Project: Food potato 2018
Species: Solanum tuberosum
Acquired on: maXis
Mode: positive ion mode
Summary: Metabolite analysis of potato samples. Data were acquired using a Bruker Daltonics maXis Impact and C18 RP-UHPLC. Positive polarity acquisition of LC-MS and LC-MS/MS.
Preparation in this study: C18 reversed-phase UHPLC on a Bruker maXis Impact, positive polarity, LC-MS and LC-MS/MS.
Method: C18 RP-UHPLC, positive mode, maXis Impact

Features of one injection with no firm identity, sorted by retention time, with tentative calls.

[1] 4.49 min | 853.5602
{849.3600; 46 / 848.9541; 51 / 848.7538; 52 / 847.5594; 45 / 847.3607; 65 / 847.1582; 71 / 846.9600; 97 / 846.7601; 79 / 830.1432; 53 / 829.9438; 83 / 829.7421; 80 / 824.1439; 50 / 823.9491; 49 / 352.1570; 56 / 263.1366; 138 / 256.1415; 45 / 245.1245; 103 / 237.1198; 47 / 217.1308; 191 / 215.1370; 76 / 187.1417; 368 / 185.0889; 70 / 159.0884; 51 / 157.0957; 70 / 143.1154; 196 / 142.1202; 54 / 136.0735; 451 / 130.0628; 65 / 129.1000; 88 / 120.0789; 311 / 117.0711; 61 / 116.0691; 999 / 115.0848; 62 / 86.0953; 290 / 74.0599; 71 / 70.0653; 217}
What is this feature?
By mass alone: 116.0691 C5H10NO2+, 115.0848 C5H11N2O+, 86.0953 C5H12N+, 74.0599 C3H8NO+, 70.0653 C4H8N+. Commonly read as 86.0953 (leucine or isoleucine immonium), 70.0653 (proline immonium), though other structures fit. No formula scored well. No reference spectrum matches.

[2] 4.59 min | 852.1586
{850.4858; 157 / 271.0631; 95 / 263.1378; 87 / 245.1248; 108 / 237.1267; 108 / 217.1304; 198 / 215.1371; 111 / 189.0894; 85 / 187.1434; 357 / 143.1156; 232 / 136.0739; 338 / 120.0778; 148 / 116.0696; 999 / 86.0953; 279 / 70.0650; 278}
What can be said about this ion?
By mass alone: 116.0696 C5H10NO2+, 86.0953 C5H12N+, 70.0650 C4H8N+. Commonly read as 86.0953 (leucine or isoleucine immonium), 70.0650 (proline immonium), though other structures fit. No formula scored well. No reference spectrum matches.

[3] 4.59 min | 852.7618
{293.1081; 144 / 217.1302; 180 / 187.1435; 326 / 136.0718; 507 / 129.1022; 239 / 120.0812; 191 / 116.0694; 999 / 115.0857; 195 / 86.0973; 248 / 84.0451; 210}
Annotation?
By mass alone: 120.0812 C8H10N+, 116.0694 C5H10NO2+, 115.0857 C5H11N2O+, 86.0973 C5H12N+, 84.0451 C4H6NO+. Commonly read as 120.0812 (phenylalanine immonium), 86.0973 (leucine or isoleucine immonium), 84.0451 (glutamate or glutamine fragment), though other structures fit. No formula scored well. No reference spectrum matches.
